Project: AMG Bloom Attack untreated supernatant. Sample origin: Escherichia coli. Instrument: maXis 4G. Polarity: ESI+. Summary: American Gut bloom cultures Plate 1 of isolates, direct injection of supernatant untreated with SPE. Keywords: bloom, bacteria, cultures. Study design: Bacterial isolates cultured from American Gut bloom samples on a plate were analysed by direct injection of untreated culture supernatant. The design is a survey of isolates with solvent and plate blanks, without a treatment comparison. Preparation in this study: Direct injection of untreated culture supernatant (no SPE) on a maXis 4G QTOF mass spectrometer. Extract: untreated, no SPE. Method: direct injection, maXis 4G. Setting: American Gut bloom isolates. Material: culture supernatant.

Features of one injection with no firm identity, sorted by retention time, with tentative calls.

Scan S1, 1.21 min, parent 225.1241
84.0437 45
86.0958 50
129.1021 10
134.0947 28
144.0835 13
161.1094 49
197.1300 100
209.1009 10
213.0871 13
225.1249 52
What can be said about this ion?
Composition C11H17N2O3+; not identified further.

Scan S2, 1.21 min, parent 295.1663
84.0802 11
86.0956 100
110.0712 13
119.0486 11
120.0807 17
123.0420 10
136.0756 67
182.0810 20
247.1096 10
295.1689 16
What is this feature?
Tentatively H-Leu-Tyr-OH, CC(C)CC(N)C(=O)NC(Cc1ccc(O)cc1)C(=O)O or a related isomer (C15H22N2O4, [M+H]+). (p = 0.54).
Possible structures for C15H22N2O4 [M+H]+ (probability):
- H-Leu-Tyr-OH, CC(C)CC(N)C(=O)NC(Cc1ccc(O)cc1)C(=O)O (0.54)
- Ile-Tyr, CCC(C)C(N)C(=O)NC(Cc1ccc(O)cc1)C(=O)O (0.09)
- not listed (0.37)
Assigned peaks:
- 84.0802 = C5H10N+
- 86.0956 = C5H12N+
- 119.0486 = C8H7O+
- 120.0807 = C8H10N+
- 136.0756 = C8H10NO+
- 182.0810 = C9H12NO3+
- 295.1689 = C15H23N2O4+ (precursor)

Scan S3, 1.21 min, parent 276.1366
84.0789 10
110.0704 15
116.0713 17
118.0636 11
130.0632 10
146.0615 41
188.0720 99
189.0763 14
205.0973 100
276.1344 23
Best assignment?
Likely Alanyl-tryptophan, CC(N)C(=O)NC(Cc1c[nH]c2ccccc12)C(=O)O or a close isomer (C14H17N3O3, [M+H]+). (p = 0.70).
Possible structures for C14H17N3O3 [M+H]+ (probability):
- Alanyl-tryptophan, CC(N)C(=O)NC(Cc1c[nH]c2ccccc12)C(=O)O (0.70)
- not listed (0.30)
Assigned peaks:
- 110.0704 = C5H8N3+
- 116.0713 = C5H10NO2+
- 188.0720 = C11H10NO2+ (loss of C3H8N2O)
- 205.0973 = C11H13N2O2+ (loss of C3H5NO)
- 276.1344 = C14H18N3O3+ (precursor)

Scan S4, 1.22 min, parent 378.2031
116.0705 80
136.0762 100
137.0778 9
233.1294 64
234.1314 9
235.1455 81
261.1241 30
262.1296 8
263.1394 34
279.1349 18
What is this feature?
Tentatively Tyr-Val-Pro, CC(C)C(NC(=O)C(N)Cc1ccc(O)cc1)C(=O)N1CCCC1C(=O)O or a related isomer (C19H27N3O5, [M+H]+). (p = 0.69).
Possible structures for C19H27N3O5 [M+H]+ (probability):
- Tyr-Val-Pro, CC(C)C(NC(=O)C(N)Cc1ccc(O)cc1)C(=O)N1CCCC1C(=O)O (0.69)
- Val-Tyr-Pro, CC(C)C(N)C(=O)NC(Cc1ccc(O)cc1)C(=O)N1CCCC1C(=O)O (0.12)
- not listed (0.19)
Assigned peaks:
- 116.0705 = C5H10NO2+
- 136.0762 = C8H10NO+
- 233.1294 = C13H17N2O2+
- 235.1455 = C13H19N2O2+
- 261.1241 = C14H17N2O3+
- 263.1394 = C14H19N2O3+
- 279.1349 = C14H19N2O4+ (loss of C5H9NO)

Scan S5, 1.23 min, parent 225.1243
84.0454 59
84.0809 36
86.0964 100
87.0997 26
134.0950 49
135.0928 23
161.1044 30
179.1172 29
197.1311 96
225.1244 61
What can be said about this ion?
Ion C11H17N2O3+, likely [M+H]+ of C11H16N2O3; structure open. (p = 0.73).
Possible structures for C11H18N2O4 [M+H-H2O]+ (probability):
- Pyroglutamylleucine, CC(C)CC(NC(=O)C1CCC(=O)N1)C(=O)O (0.14)
- PyroglutamylIsoleucine, CCC(C)C(NC(=O)C1CCC(=O)N1)C(=O)O (0.03)
- not listed (0.83)
Assigned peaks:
- 84.0454 = C4H6NO+
- 84.0809 = C5H10N+
- 86.0964 = C5H12N+
- 135.0928 = C8H11N2+ (loss of C3H6O3)
- 179.1172 = C10H15N2O+ (loss of CH2O2)
- 225.1244 = C11H17N2O3+ (precursor)

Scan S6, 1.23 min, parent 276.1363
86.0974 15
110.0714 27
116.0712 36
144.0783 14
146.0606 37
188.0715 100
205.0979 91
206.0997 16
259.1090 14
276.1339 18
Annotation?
Tentatively Alanyl-tryptophan, CC(N)C(=O)NC(Cc1c[nH]c2ccccc12)C(=O)O or a related isomer (C14H17N3O3, [M+H]+). (p = 0.57).
Possible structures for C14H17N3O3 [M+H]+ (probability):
- Alanyl-tryptophan, CC(N)C(=O)NC(Cc1c[nH]c2ccccc12)C(=O)O (0.57)
- CNCC(=O)NC(Cc1c[nH]c2ccccc12)C(=O)O (0.04)
- not listed (0.39)
Assigned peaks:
- 86.0974 = C5H12N+
- 110.0714 = C5H8N3+
- 116.0712 = C5H10NO2+
- 146.0606 = C9H8NO+
- 188.0715 = C11H10NO2+ (loss of C3H8N2O)
- 205.0979 = C11H13N2O2+ (loss of C3H5NO)
- 259.1090 = C14H15N2O3+ (loss of NH3)
- 276.1339 = C14H18N3O3+ (precursor)

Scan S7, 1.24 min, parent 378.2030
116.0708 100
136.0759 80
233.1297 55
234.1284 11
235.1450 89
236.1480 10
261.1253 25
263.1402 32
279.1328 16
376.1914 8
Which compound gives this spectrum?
Tentatively Tyr-Val-Pro, CC(C)C(NC(=O)C(N)Cc1ccc(O)cc1)C(=O)N1CCCC1C(=O)O or a related isomer (C19H27N3O5, [M+H]+). Likely class: Carboxylic acids and derivatives. (p = 0.69).
Possible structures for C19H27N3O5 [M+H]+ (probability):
- Tyr-Val-Pro, CC(C)C(NC(=O)C(N)Cc1ccc(O)cc1)C(=O)N1CCCC1C(=O)O (0.69)
- Val-Tyr-Pro, CC(C)C(N)C(=O)NC(Cc1ccc(O)cc1)C(=O)N1CCCC1C(=O)O (0.12)
- not listed (0.19)
Assigned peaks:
- 116.0708 = C5H10NO2+
- 136.0759 = C8H10NO+
- 233.1297 = C13H17N2O2+
- 234.1284 = C17H16N+
- 235.1450 = C13H19N2O2+
- 261.1253 = C17H15N3+•
- 263.1402 = C14H19N2O3+
- 279.1328 = C14H19N2O4+ (loss of C5H9NO)

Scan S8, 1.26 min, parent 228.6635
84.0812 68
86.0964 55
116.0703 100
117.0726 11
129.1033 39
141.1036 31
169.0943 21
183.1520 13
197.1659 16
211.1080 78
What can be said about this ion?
Unassigned.

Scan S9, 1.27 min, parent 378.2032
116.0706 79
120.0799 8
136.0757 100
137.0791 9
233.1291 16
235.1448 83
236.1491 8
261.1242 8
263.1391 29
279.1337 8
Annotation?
Tentatively Tyr-Val-Pro, CC(C)C(NC(=O)C(N)Cc1ccc(O)cc1)C(=O)N1CCCC1C(=O)O or a related isomer (C19H27N3O5, [M+H]+). (p = 0.70).
Possible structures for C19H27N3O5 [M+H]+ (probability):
- Tyr-Val-Pro, CC(C)C(NC(=O)C(N)Cc1ccc(O)cc1)C(=O)N1CCCC1C(=O)O (0.70)
- Val-Tyr-Pro, CC(C)C(N)C(=O)NC(Cc1ccc(O)cc1)C(=O)N1CCCC1C(=O)O (0.12)
- not listed (0.18)
Assigned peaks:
- 116.0706 = C5H10NO2+
- 120.0799 = C8H10N+
- 136.0757 = C8H10NO+
- 233.1291 = C13H17N2O2+
- 235.1448 = C13H19N2O2+
- 261.1242 = C14H17N2O3+
- 263.1391 = C14H19N2O3+
- 279.1337 = C14H19N2O4+ (loss of C5H9NO)

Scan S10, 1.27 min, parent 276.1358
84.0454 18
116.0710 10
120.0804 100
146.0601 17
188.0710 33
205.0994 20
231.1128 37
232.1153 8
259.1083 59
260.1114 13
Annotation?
Tentatively Alanyl-tryptophan, CC(N)C(=O)NC(Cc1c[nH]c2ccccc12)C(=O)O or a related isomer (C14H17N3O3, [M+H]+). (p = 0.63).
Possible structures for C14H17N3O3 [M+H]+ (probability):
- Alanyl-tryptophan, CC(N)C(=O)NC(Cc1c[nH]c2ccccc12)C(=O)O (0.63)
- CC(N)C(=O)NC(Cc1cc2ccccc2[nH]1)C(=O)O (0.04)
- not listed (0.33)
Assigned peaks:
- 84.0454 = C4H6NO+
- 116.0710 = C5H10NO2+
- 120.0804 = C8H10N+
- 146.0601 = C9H8NO+
- 188.0710 = C11H10NO2+ (loss of C3H8N2O)
- 231.1128 = C13H15N2O2+ (loss of CH3NO)
- 259.1083 = C14H15N2O3+ (loss of NH3)

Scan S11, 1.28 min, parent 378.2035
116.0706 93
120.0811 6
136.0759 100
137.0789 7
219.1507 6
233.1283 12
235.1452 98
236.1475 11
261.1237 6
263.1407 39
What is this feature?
Likely Tyr-Val-Pro, CC(C)C(NC(=O)C(N)Cc1ccc(O)cc1)C(=O)N1CCCC1C(=O)O or a close isomer (C19H27N3O5, [M+H]+). (p = 0.70).
Possible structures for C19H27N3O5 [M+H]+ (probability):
- Tyr-Val-Pro, CC(C)C(NC(=O)C(N)Cc1ccc(O)cc1)C(=O)N1CCCC1C(=O)O (0.70)
- Val-Tyr-Pro, CC(C)C(N)C(=O)NC(Cc1ccc(O)cc1)C(=O)N1CCCC1C(=O)O (0.12)
- not listed (0.18)
Assigned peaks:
- 116.0706 = C5H10NO2+
- 120.0811 = C8H10N+
- 136.0759 = C8H10NO+
- 219.1507 = C13H19N2O+
- 233.1283 = C13H17N2O2+
- 235.1452 = C13H19N2O2+
- 261.1237 = C14H17N2O3+
- 263.1407 = C14H19N2O3+

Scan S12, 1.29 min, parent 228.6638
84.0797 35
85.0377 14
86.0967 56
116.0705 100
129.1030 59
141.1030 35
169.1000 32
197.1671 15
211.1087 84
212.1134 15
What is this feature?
Not annotated.

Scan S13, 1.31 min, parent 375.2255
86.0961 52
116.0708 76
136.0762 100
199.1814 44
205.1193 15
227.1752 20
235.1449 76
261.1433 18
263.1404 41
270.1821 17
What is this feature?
Ion C16H31N4O6+, likely [M+H]+ of C16H30N4O6; structure open. (p = 0.79).
Assigned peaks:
- 86.0961 = C5H12N+
- 116.0708 = C5H10NO2+
- 136.0762 = C8H10NO+
- 199.1814 = C11H23N2O+
- 205.1193 = C8H17N2O4+
- 227.1752 = C12H23N2O2+
- 235.1449 = C13H19N2O2+
- 261.1433 = C11H21N2O5+
- 263.1404 = C14H19N2O3+
- 270.1821 = C13H24N3O3+

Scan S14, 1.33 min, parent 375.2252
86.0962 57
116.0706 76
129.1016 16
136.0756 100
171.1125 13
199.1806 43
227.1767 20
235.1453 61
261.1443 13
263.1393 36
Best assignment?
Ion C16H31N4O6+, likely [M+H]+ of C16H30N4O6; structure open. (p = 0.79).
Assigned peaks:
- 86.0962 = C5H12N+
- 116.0706 = C5H10NO2+
- 129.1016 = C6H13N2O+
- 136.0756 = C8H10NO+
- 171.1125 = C8H15N2O2+
- 199.1806 = C11H23N2O+
- 227.1767 = C12H23N2O2+
- 235.1453 = C13H19N2O2+
- 261.1443 = C11H21N2O5+
- 263.1393 = C14H19N2O3+

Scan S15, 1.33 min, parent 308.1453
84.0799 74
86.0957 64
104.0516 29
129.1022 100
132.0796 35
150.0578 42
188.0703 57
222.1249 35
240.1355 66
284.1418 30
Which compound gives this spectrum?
Low-mass fragments fit 86.0957 C5H12N+, 84.0799 C5H10N+. Commonly read as 86.0957 (leucine or isoleucine immonium), 84.0799 (lysine or pipecolate immonium), though other structures fit.

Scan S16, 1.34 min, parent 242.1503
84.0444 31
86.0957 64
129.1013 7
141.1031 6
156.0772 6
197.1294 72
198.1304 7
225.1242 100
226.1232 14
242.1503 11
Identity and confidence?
Tentatively CC(C)CC1NC(=O)C(CCC(N)=O)NC1=O or a related isomer (C11H19N3O3, [M+H]+). (p = 0.61).
Possible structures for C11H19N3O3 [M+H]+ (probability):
- CC(C)CC1NC(=O)C(CCC(N)=O)NC1=O (0.61)
- 3-(5-butan-2-yl-3,6-dioxopiperazin-2-yl)propanamide, CCC(C)C1NC(=O)C(CCC(N)=O)NC1=O (in silico) (0.03)
- not listed (0.36)
Assigned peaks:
- 84.0444 = C4H6NO+
- 86.0957 = C5H12N+
- 129.1013 = C6H13N2O+
- 141.1031 = C7H13N2O+
- 156.0772 = C6H10N3O2+ (loss of C5H10O)
- 197.1294 = C10H17N2O2+ (loss of CH3NO)
- 225.1242 = C11H17N2O3+ (loss of NH3)
- 242.1503 = C11H20N3O3+ (precursor)

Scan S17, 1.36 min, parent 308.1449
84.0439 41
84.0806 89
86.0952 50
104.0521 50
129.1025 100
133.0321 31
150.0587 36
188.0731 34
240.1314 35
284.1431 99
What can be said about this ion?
Low-mass fragments fit 84.0806 C5H10N+, 84.0439 C4H6NO+. Commonly read as 84.0806 (lysine or pipecolate immonium), 84.0439 (glutamate or glutamine fragment), though other structures fit.

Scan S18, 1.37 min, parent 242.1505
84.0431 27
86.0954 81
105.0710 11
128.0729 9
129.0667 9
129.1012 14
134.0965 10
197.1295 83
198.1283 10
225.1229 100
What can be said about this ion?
Tentatively CC(C)CC1NC(=O)C(CCC(N)=O)NC1=O or a related isomer (C11H19N3O3, [M+H]+). This scan alone may not settle the call. (p = 0.63).
Possible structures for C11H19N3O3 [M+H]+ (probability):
- CC(C)CC1NC(=O)C(CCC(N)=O)NC1=O (0.63)
- not listed (0.37)
Assigned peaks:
- 105.0710 = C8H9+
- 129.0667 = C5H9N2O2+
- 134.0965 = C9H12N+
- 197.1295 = C10H17N2O2+ (loss of CH3NO)
- 225.1229 = C11H17N2O3+ (loss of NH3)

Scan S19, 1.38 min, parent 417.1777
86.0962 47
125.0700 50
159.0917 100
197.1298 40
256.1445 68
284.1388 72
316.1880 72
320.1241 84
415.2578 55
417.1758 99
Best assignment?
Likely O=C(O)CC(NC(=O)C(Cc1c[nH]c2ccccc12)NC(=O)C1CCCN1)C(=O)O or a close isomer (C20H24N4O6, [M+H]+). (p = 0.76).
Possible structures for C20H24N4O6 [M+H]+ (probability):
- O=C(O)CC(NC(=O)C(Cc1c[nH]c2ccccc12)NC(=O)C1CCCN1)C(=O)O (0.76)
- not listed (0.24)
Assigned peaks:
- 86.0962 = C5H12N+
- 125.0700 = C6H9N2O+
- 159.0917 = C10H11N2+
- 197.1298 = C10H17N2O2+
- 256.1445 = C15H18N3O+
- 284.1388 = C16H18N3O2+
- 316.1880 = C17H24N4O2+•
- 320.1241 = C15H18N3O5+ (loss of C5H7NO)
- 417.1758 = C20H25N4O6+ (precursor)

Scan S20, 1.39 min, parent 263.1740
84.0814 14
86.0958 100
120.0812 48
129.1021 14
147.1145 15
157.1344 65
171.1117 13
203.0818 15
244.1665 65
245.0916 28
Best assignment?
Low-mass fragments fit 157.1344 C8H17N2O+, 120.0812 C8H10N+, 86.0958 C5H12N+, 84.0814 C5H10N+. Commonly read as 120.0812 (phenylalanine immonium), 86.0958 (leucine or isoleucine immonium), though other structures fit.

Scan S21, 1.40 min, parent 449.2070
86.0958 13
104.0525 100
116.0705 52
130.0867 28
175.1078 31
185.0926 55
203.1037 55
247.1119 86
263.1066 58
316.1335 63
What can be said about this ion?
Likely CSCCC(NC(=O)C(NC(=O)C(N)C(C)O)C(C)O)C(=O)N1CCCC1C(=O)O or a close isomer (C18H32N4O7S, [M+H]+). (p = 0.77).
Possible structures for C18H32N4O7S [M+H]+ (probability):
- CSCCC(NC(=O)C(NC(=O)C(N)C(C)O)C(C)O)C(=O)N1CCCC1C(=O)O (0.77)
- not listed (0.23)
Assigned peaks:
- 86.0958 = C5H12N+
- 104.0525 = C4H10NS+
- 116.0705 = C5H10NO2+
- 130.0867 = C6H12NO2+
- 175.1078 = C7H15N2O3+
- 185.0926 = C8H13N2O3+
- 203.1037 = C8H15N2O4+
- 247.1119 = C10H19N2O3S+
- 263.1066 = C10H19N2O4S+
- 316.1335 = C13H22N3O4S+

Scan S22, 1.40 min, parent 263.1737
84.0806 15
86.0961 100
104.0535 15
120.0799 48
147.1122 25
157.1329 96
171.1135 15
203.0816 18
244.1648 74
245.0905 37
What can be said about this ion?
Low-mass fragments fit 147.1122 C6H15N2O2+, 86.0961 C5H12N+, 84.0806 C5H10N+. Commonly read as 86.0961 (leucine or isoleucine immonium), 84.0806 (lysine or pipecolate immonium), though other structures fit.

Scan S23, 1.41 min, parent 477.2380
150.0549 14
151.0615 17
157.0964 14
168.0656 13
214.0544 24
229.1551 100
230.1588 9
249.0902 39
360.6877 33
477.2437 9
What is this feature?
Ion C20H37N4O7S+, likely [M+H]+ of C20H36N4O7S; structure open. (p = 0.89).
Possible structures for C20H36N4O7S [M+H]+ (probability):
- CCC(C)C(NC(=O)C1CCCN1C(=O)C(CCS(C)=O)NC(=O)C(N)C(C)O)C(=O)O (in silico) (0.08)
- CC(C)CC(NC(=O)C1CCCN1C(=O)C(CCS(C)=O)NC(=O)C(N)C(C)O)C(=O)O (in silico) (0.03)
- not listed (0.89)
Assigned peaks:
- 150.0549 = C8H8NO2+
- 151.0615 = C6H7N4O+
- 157.0964 = C7H13N2O2+
- 168.0656 = C8H10NO3+
- 229.1551 = C11H21N2O3+
- 477.2437 = C20H37N4O7S+ (precursor)

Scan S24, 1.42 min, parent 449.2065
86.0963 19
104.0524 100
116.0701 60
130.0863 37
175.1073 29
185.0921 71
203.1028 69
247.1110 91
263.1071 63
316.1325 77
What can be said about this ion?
Likely CSCCC(NC(=O)C(NC(=O)C(N)C(C)O)C(C)O)C(=O)N1CCCC1C(=O)O or a close isomer (C18H32N4O7S, [M+H]+). (p = 0.77).
Possible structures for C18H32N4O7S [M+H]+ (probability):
- CSCCC(NC(=O)C(NC(=O)C(N)C(C)O)C(C)O)C(=O)N1CCCC1C(=O)O (0.77)
- not listed (0.23)
Assigned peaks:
- 86.0963 = C5H12N+
- 104.0524 = C4H10NS+
- 116.0701 = C5H10NO2+
- 130.0863 = C6H12NO2+
- 175.1073 = C7H15N2O3+
- 185.0921 = C8H13N2O3+
- 203.1028 = C8H15N2O4+
- 247.1110 = C10H19N2O3S+
- 263.1071 = C10H19N2O4S+
- 316.1325 = C13H22N3O4S+

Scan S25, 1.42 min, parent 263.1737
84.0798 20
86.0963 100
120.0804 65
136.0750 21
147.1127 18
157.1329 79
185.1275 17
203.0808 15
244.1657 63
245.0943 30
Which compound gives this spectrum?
Low-mass fragments fit 147.1127 C6H15N2O2+, 120.0804 C8H10N+, 86.0963 C5H12N+. Commonly read as 120.0804 (phenylalanine immonium), 86.0963 (leucine or isoleucine immonium), though other structures fit.

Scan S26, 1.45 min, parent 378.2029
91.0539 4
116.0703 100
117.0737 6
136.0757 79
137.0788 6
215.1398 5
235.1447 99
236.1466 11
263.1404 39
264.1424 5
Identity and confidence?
Likely Tyr-Val-Pro, CC(C)C(NC(=O)C(N)Cc1ccc(O)cc1)C(=O)N1CCCC1C(=O)O or a close isomer (C19H27N3O5, [M+H]+). (p = 0.70).
Possible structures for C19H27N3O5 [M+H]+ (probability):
- Tyr-Val-Pro, CC(C)C(NC(=O)C(N)Cc1ccc(O)cc1)C(=O)N1CCCC1C(=O)O (0.70)
- Val-Tyr-Pro, CC(C)C(N)C(=O)NC(Cc1ccc(O)cc1)C(=O)N1CCCC1C(=O)O (0.12)
- not listed (0.18)
Assigned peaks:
- 91.0539 = C7H7+
- 116.0703 = C5H10NO2+
- 136.0757 = C8H10NO+
- 215.1398 = C10H19N2O3+
- 235.1447 = C13H19N2O2+
- 263.1404 = C14H19N2O3+

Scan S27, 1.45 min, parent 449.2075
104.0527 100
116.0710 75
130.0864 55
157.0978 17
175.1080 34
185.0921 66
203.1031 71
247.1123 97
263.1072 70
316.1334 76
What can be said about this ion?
Likely CSCCC(NC(=O)C(NC(=O)C(N)C(C)O)C(C)O)C(=O)N1CCCC1C(=O)O or a close isomer (C18H32N4O7S, [M+H]+). (p = 0.77).
Possible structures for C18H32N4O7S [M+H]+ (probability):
- CSCCC(NC(=O)C(NC(=O)C(N)C(C)O)C(C)O)C(=O)N1CCCC1C(=O)O (0.77)
- not listed (0.23)
Assigned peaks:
- 104.0527 = C4H10NS+
- 116.0710 = C5H10NO2+
- 130.0864 = C6H12NO2+
- 157.0978 = C7H13N2O2+
- 175.1080 = C7H15N2O3+
- 185.0921 = C8H13N2O3+
- 203.1031 = C8H15N2O4+
- 247.1123 = C10H19N2O3S+
- 263.1072 = C10H19N2O4S+
- 316.1334 = C13H22N3O4S+

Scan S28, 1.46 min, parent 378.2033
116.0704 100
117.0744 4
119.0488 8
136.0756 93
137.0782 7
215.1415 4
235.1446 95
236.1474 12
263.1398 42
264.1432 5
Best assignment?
Likely Tyr-Val-Pro, CC(C)C(NC(=O)C(N)Cc1ccc(O)cc1)C(=O)N1CCCC1C(=O)O or a close isomer (C19H27N3O5, [M+H]+). Likely class: Carboxylic acids and derivatives. (p = 0.70).
Possible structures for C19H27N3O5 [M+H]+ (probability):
- Tyr-Val-Pro, CC(C)C(NC(=O)C(N)Cc1ccc(O)cc1)C(=O)N1CCCC1C(=O)O (0.70)
- Val-Tyr-Pro, CC(C)C(N)C(=O)NC(Cc1ccc(O)cc1)C(=O)N1CCCC1C(=O)O (0.12)
- not listed (0.18)
Assigned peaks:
- 116.0704 = C5H10NO2+
- 119.0488 = C8H7O+
- 136.0756 = C8H10NO+
- 235.1446 = C13H19N2O2+
- 263.1398 = C14H19N2O3+

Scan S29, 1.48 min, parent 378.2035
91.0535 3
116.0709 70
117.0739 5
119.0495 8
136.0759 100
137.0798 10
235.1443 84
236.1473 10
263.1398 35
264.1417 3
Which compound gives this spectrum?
Likely Tyr-Val-Pro, CC(C)C(NC(=O)C(N)Cc1ccc(O)cc1)C(=O)N1CCCC1C(=O)O or a close isomer (C19H27N3O5, [M+H]+). Likely class: Carboxylic acids and derivatives. (p = 0.78).
Possible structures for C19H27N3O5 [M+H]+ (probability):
- Tyr-Val-Pro, CC(C)C(NC(=O)C(N)Cc1ccc(O)cc1)C(=O)N1CCCC1C(=O)O (0.78)
- not listed (0.22)
Assigned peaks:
- 116.0709 = C5H10NO2+
- 119.0495 = C8H7O+
- 136.0759 = C8H10NO+
- 235.1443 = C13H19N2O2+
- 263.1398 = C14H19N2O3+

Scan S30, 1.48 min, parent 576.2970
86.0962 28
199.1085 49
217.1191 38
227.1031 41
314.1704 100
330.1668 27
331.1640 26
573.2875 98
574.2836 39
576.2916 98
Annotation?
Low-mass fragments fit 86.0962 C5H12N+. Commonly read as 86.0962 (leucine or isoleucine immonium), though other structures fit.

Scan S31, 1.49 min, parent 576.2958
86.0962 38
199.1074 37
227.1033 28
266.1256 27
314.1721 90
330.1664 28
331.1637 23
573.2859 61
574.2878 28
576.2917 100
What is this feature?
Low-mass fragments fit 86.0962 C5H12N+. Commonly read as 86.0962 (leucine or isoleucine immonium), though other structures fit.

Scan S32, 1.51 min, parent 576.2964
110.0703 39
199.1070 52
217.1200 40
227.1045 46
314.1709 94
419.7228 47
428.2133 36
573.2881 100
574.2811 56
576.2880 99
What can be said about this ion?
Unassigned.

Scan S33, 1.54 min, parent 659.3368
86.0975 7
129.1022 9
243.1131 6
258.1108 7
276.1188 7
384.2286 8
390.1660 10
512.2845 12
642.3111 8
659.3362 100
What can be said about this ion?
Ion C27H47N8O11+, likely [M+H]+ of C27H46N8O11; structure open. Likely class: Polypeptides. This scan alone may not settle the call. (p = 0.87).
Assigned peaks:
- 86.0975 = C5H12N+
- 129.1022 = C6H13N2O+
- 243.1131 = C14H15N2O2+
- 258.1108 = C11H12N7O+
- 384.2286 = C22H30N3O3+
- 390.1660 = C19H24N3O6+
- 642.3111 = C27H44N7O11+ (loss of NH3)
- 659.3362 = C27H47N8O11+ (precursor)

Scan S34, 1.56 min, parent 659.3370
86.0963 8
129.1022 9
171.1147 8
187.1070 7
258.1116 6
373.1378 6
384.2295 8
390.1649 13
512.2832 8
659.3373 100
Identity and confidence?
Ion C27H47N8O11+, likely [M+H]+ of C27H46N8O11; structure open. This scan alone may not settle the call. (p = 0.87).
Assigned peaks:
- 86.0963 = C5H12N+
- 129.1022 = C6H13N2O+
- 187.1070 = C8H15N2O3+
- 384.2295 = C22H30N3O3+
- 390.1649 = C19H24N3O6+
- 659.3373 = C27H47N8O11+ (precursor)
